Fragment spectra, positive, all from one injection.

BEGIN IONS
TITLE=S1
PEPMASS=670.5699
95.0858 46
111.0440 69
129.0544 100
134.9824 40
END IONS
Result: C40H77O7+; most likely C40H76O7 as [M+H]+. No structure assigned. What was isolated is the M+1 isotope of that ion. RT = 1041 s Energy setting: 30.

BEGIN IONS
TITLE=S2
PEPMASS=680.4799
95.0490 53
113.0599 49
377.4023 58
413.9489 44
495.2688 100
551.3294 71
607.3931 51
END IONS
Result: Best ion formula, uncertain: C42H67NO4P+. This scan alone may not settle the call. RT = 1041 s Energy setting: 30.

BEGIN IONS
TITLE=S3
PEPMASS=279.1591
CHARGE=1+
149.0231 100 C8H5O3+
156.8251 7
END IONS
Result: C16H23O4+; most likely C16H22O4 as [M+H]+. No structure assigned. Likely class: Benzene and substituted derivatives. This scan alone may not settle the call. RT = 1042 s Energy setting: 30.
Chance of each structure for C16H22O4 [M+H]+: Dibutyl phthalate, CCCCOC(=O)c1ccccc1C(=O)OCCCC 0.29; Diisobutyl phthalate, CC(C)COC(=O)c1ccccc1C(=O)OCC(C)C 0.14; Octyl hydrogen phthalate, CCCCCCCCOC(=O)c1ccccc1C(=O)O 0.03; none of these 0.54

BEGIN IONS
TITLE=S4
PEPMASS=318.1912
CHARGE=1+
95.0854 55 C7H11+
97.0646 100 C6H9O+
99.0441 58 C5H7O2+
101.0596 42 C5H9O2+
139.9815 50
157.0851 46 C8H13O3+
188.0110 38
END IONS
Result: Best ion formula, uncertain: C15H28NO6+. This scan alone may not settle the call. RT = 1042 s Energy setting: 30.

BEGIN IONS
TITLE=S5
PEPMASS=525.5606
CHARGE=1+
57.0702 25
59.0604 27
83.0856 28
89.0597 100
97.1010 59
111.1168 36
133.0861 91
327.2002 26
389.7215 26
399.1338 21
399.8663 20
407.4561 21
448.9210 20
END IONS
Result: By mass alone: 133.0861 C6H13O3+, 111.1168 C8H15+, 97.1010 C7H13+, 89.0597 C4H9O2+, 83.0856 C6H11+, 59.0604 C2H7N2+, 57.0702 C4H9+. Often a marker: 133.0861 (polyethylene glycol unit), 89.0597 (polyethylene glycol unit); isomers are possible. RT = 1042 s Energy setting: 30.

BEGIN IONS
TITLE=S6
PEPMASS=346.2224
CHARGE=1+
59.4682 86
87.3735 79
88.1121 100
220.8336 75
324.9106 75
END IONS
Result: Best ion formula, uncertain: C17H32NO6+. This scan alone may not settle the call. Much of the strong signal is not assigned to this ion. RT = 1042 s Energy setting: 30.

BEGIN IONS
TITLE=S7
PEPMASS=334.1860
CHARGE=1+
54.3777 43
75.5829 39
97.0646 100 C6H9O+
101.0599 52 C5H9O2+
113.0600 57 C6H9O2+
160.2536 42
168.7292 39
END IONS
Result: The ion is C15H28NO7+. RT = 1042 s Energy setting: 30.

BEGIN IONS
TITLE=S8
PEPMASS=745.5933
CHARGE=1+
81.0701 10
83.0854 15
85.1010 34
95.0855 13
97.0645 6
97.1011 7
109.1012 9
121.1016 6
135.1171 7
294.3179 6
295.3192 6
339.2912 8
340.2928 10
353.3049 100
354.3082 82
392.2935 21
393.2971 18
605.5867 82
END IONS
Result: The ion is C42H83NO7P+. Likely class: Glycerophospholipids. What was isolated is the M+1 isotope of that ion. RT = 1042 s Energy setting: 30.

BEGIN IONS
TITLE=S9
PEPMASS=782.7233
88.1119 100 C5H14N+
135.2009 8
138.7787 7
179.4546 6
184.0747 14
278.0943 10
END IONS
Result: The ion is C48H96NO6+. RT = 1042 s Energy setting: 30.

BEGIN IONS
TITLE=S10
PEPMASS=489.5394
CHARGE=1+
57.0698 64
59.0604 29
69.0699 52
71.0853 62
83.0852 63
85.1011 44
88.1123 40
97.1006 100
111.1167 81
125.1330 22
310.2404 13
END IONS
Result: By mass alone: 111.1167 C8H15+, 97.1006 C7H13+, 88.1123 C5H14N+, 85.1011 C6H13+, 83.0852 C6H11+, 71.0853 C5H11+, 69.0699 C5H9+, 59.0604 C2H7N2+, 57.0698 C4H9+. RT = 1042 s Energy setting: 30.

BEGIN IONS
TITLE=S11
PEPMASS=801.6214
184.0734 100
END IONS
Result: Best ion formula, uncertain: C45H87NO8P+. The spectrum may be mixed. RT = 1042 s Energy setting: 30.

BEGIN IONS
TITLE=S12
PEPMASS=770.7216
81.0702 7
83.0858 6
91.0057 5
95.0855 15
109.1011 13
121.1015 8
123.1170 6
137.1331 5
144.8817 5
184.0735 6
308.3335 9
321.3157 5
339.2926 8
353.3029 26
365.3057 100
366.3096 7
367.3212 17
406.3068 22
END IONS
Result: By mass alone: 123.1170 C9H15+, 109.1011 C8H13+, 95.0855 C7H11+, 83.0858 C6H11+. The spectrum may be mixed. RT = 1042 s Energy setting: 30.

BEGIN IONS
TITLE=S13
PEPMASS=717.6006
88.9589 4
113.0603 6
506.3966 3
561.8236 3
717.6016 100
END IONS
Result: Best ion formula, uncertain: C43H82NaO6+. This ion alone may not settle the call. RT = 1043 s Energy setting: 30.

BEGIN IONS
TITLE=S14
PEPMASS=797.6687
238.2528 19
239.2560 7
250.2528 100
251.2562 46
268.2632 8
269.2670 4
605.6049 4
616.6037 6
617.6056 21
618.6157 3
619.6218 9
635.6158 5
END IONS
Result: [M+H]+ of HexCer 41:2;O2, C47H89NO8. What was isolated is the M+1 isotope of that ion. RT = 1043 s Energy setting: 30.

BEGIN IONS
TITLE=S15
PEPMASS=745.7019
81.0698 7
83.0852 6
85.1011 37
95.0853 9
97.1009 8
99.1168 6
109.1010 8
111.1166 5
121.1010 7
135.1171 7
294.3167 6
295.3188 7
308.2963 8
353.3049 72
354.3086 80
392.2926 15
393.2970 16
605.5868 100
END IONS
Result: By mass alone: 135.1171 C10H15+, 121.1010 C9H13+, 111.1166 C8H15+, 109.1010 C8H13+, 99.1168 C7H15+, 97.1009 C7H13+, 95.0853 C7H11+, 85.1011 C6H13+, 83.0852 C6H11+, 81.0698 C6H9+. The spectrum may be mixed. RT = 1043 s Energy setting: 30.

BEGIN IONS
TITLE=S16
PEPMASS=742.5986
81.0698 14 C6H9+
85.0646 33 C5H9O+
95.0851 21 C7H11+
109.1005 16 C8H13+
113.0594 61 C6H9O2+
117.0693 18 C9H9+
119.0852 21 C9H11+
121.1005 16 C9H13+
131.0852 24 C10H11+
145.1012 18 C11H13+
159.1018 31 C8H15O3+
159.1171 18 C12H15+
173.0805 27 C8H13O4+
201.1637 35 C15H21+
339.2881 16 C21H39O3+
423.3466 100 C26H47O4+
443.3160 22 C28H43O4+
623.5046 15 C44H65NO+•
END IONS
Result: Best ion formula, uncertain: C46H80NO6+. The spectrum may be mixed. RT = 1043 s Energy setting: 30.

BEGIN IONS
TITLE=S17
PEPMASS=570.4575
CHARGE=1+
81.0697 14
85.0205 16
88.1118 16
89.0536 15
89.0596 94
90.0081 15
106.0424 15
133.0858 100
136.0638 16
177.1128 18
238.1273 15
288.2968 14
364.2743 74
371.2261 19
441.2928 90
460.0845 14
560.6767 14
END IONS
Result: The ion is C29H64NO9+. This scan alone may not settle the call. The spectrum may be mixed. RT = 1043 s Energy setting: 30.

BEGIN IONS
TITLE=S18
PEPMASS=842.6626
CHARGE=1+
184.0730 100 C5H15NO4P+
307.3002 10
411.8251 9
END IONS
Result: C48H93NO8P+; most likely C48H92NO8P as [M+H]+. No structure assigned. Likely class: Glycerophospholipids. RT = 1044 s Energy setting: 30.

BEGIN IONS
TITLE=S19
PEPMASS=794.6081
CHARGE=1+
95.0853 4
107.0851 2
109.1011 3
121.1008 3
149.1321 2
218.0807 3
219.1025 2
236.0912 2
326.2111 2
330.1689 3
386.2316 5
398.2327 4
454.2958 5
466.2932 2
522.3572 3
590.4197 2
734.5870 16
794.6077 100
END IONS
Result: Mass differences fit C2H4O2 to 734.5870. By mass alone: 149.1321 C11H17+, 121.1008 C9H13+, 109.1011 C8H13+, 107.0851 C8H11+, 95.0853 C7H11+. RT = 1044 s Energy setting: 30.

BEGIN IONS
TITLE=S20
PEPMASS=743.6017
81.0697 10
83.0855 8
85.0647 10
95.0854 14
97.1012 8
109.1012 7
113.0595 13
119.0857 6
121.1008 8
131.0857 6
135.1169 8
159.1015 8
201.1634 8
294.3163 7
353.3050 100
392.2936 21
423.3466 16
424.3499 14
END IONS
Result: Best ion formula, uncertain: C46H80NO6+. What was isolated is the M+1 isotope of that ion. The spectrum may be mixed. RT = 1045 s Energy setting: 30.

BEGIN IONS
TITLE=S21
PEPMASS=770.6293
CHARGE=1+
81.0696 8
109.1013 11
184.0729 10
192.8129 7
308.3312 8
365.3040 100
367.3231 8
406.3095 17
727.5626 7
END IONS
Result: By mass alone: 109.1013 C8H13+, 81.0696 C6H9+. RT = 1045 s Energy setting: 30.

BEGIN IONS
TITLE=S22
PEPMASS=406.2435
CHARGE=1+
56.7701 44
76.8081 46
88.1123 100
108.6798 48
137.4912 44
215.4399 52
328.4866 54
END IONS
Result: Best ion formula, uncertain: C19H36NO8+. This scan alone may not settle the call. Much of the strong signal is not assigned to this ion. RT = 1045 s Energy setting: 30.

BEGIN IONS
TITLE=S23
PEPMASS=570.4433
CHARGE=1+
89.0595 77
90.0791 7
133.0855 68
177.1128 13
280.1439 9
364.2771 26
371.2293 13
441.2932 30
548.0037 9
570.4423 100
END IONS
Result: By mass alone: 133.0855 C6H13O3+, 89.0595 C4H9O2+. Often a marker: 133.0855 (polyethylene glycol unit), 89.0595 (polyethylene glycol unit); isomers are possible. RT = 1045 s Energy setting: 30.

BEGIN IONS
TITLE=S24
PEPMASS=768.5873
81.0699 12 C6H9+
85.1012 12 C6H13+
95.0854 9 C7H11+
120.9662 44
145.9987 10
164.0080 85 C2H8NNaO4P+
450.8689 8
605.5848 74
627.5713 17
725.5438 100 C40H79NaO7P+
726.5497 13
768.5847 51 C42H84NNaO7P+ (precursor)
END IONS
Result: C42H84NNaO7P+; most likely C42H84NO7P as [M+Na]+. No structure assigned. RT = 1045 s Energy setting: 30.

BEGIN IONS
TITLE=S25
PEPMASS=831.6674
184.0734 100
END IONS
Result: [M+H]+ of PC 39:1, C47H92NO8P. What was isolated is the M+1 isotope of that ion. The spectrum may be mixed. RT = 1045 s Energy setting: 30.

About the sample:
Sample origin: Caenorhabditis elegans
Acquired on: Thermo Orbitrap ID-X Tribrid
Sample metadata: material: whole worms (day 1 adults); genotype: osm-8(dr170) ptr-23(dr180) double mutant; time: day 1 adult; method: positive mode lipidomics, C18; medium: NGM plates with OP50, 51 mM NaCl; chromatography: Reversed phase; Thermo Accucore Vanquish C18+ UHPLC (100 x 2.1mm, 1.5um)
Study: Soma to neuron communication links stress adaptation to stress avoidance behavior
